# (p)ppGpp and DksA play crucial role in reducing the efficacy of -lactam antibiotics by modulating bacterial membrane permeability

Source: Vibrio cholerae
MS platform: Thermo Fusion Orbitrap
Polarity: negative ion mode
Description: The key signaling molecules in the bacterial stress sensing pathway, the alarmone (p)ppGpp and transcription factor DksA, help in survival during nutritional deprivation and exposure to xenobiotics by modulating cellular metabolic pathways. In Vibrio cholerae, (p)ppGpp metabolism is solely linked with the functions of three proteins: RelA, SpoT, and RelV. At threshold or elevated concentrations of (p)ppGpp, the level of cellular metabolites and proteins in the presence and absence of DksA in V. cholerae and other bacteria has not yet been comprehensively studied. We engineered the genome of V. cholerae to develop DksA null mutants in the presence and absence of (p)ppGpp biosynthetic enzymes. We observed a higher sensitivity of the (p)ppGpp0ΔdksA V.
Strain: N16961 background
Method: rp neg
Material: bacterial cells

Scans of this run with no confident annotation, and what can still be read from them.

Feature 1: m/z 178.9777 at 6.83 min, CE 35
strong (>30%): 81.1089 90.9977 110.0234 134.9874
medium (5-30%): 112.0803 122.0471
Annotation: Likely inorganic or metal-containing ion. A better scan would help confirm this. Estimated probability 0.78.

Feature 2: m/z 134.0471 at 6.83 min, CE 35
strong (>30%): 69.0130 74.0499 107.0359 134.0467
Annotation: Ion C5H4N5-, likely [M-H]- of C5H5N5; structure open.

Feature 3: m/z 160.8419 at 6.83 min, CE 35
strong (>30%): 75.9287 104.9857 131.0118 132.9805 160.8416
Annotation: Likely inorganic or metal-containing ion. A better scan would help confirm this. Estimated probability 0.78.

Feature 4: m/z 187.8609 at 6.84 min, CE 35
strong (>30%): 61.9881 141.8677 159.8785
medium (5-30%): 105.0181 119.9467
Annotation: Likely inorganic or metal-containing ion. Estimated probability 0.80.

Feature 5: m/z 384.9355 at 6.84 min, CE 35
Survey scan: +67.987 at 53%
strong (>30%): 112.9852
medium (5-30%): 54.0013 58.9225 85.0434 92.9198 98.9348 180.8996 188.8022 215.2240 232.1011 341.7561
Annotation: Likely inorganic or metal-containing ion. Estimated probability 0.65.

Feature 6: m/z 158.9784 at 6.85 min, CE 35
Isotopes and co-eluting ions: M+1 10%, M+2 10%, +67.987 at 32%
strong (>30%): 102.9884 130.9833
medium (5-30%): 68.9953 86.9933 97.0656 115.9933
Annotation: Reads as magnesium adduct ion (MgC3H3O6-). Estimated probability 0.86.

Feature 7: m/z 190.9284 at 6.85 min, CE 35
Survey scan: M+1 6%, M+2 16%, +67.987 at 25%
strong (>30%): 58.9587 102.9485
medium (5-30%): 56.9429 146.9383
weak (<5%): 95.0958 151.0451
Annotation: Likely inorganic or metal-containing ion. Estimated probability 0.80.

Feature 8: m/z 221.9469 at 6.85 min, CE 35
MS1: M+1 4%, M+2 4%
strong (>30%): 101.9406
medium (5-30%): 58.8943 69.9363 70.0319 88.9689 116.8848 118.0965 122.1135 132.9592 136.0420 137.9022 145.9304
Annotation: Likely inorganic or metal-containing ion. Estimated probability 0.65.

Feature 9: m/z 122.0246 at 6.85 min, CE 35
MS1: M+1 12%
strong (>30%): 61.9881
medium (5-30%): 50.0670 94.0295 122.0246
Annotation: Tentative composition C6H4NO2-. A better scan would help confirm this. Much of the strong signal is not assigned to this ion.

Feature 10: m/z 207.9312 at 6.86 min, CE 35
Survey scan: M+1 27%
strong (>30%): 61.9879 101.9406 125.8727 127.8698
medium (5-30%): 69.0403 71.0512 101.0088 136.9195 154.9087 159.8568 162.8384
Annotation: Likely inorganic or metal-containing ion. Estimated probability 0.65.

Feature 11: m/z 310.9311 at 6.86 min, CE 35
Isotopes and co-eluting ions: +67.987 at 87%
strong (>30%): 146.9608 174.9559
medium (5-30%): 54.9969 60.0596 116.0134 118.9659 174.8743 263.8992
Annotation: Likely inorganic or metal-containing ion. Estimated probability 0.80.

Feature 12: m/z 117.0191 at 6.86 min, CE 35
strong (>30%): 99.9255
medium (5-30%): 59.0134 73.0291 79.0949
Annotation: Ion formula C4H5O4-; adduct and structure open. Much of the strong signal is not assigned to this ion. The spectrum may be mixed.

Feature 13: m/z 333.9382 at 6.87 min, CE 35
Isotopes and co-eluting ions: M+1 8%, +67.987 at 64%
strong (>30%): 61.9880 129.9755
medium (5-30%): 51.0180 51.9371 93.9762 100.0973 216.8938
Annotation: Reads as salt cluster ion (C4NO7F6Na2-). A better scan would help confirm this. Estimated probability 0.95.

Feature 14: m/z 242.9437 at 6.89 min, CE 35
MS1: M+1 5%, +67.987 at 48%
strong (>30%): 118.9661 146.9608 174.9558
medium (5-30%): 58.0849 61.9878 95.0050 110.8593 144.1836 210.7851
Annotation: Likely inorganic or metal-containing ion. A better scan would help confirm this. Estimated probability 0.78.

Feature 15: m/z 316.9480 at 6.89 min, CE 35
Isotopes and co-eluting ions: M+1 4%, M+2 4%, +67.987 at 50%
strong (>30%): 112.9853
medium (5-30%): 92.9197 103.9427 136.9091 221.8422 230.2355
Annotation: Likely inorganic or metal-containing ion. Estimated probability 0.80.
